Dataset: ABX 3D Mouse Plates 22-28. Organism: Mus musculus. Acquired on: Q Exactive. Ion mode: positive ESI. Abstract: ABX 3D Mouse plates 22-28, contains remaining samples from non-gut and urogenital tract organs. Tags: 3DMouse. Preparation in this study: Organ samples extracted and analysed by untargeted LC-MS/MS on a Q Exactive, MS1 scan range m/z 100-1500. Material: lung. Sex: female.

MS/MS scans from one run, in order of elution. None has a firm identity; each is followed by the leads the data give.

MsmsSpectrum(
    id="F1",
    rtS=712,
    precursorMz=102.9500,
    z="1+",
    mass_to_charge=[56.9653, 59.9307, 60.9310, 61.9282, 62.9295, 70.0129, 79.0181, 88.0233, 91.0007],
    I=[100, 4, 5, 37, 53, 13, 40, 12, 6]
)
Likely inorganic or metal-containing ion.

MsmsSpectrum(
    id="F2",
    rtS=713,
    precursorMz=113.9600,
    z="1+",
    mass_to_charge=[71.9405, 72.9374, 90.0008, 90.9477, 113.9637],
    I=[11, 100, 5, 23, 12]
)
Likely inorganic or metal-containing ion.

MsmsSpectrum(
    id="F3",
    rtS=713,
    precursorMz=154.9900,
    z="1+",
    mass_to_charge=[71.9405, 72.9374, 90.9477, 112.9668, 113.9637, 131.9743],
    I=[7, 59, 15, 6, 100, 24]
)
Likely inorganic or metal-containing ion.

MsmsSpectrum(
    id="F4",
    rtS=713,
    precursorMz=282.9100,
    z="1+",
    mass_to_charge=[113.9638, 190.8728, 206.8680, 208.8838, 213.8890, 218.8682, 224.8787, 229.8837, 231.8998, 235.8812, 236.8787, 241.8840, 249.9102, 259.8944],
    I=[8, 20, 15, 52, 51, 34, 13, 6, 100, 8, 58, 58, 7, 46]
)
Likely inorganic or metal-containing ion.

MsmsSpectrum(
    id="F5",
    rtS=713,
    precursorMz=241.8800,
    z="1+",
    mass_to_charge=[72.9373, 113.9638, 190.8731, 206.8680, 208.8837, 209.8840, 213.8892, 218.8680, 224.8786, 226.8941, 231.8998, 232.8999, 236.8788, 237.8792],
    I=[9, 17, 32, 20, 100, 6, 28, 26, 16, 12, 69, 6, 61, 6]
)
Likely inorganic or metal-containing ion.

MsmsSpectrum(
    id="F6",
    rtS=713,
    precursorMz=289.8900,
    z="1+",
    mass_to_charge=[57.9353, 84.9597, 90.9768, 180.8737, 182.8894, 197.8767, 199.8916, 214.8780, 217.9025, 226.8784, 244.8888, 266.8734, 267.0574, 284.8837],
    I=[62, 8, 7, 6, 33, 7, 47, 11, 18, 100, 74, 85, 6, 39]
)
Likely inorganic or metal-containing ion.

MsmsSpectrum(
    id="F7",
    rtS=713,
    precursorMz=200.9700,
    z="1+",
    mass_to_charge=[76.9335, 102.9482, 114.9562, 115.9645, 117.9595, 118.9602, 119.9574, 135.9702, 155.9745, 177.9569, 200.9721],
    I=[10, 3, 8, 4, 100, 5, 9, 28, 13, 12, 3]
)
Likely inorganic or metal-containing ion.

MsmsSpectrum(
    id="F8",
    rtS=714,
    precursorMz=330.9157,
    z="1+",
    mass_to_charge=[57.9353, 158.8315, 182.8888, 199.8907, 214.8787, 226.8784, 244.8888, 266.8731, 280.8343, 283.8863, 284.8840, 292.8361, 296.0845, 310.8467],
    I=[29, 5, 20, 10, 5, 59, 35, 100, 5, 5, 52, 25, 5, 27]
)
Likely inorganic or metal-containing ion.
